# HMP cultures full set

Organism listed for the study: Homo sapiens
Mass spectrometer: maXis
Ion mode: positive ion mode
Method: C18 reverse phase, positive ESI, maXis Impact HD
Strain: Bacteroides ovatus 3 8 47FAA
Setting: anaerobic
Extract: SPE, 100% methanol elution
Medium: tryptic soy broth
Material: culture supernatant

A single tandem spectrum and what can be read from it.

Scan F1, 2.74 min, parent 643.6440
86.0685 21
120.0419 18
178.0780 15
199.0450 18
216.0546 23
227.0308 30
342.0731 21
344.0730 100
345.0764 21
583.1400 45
No confident formula. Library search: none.
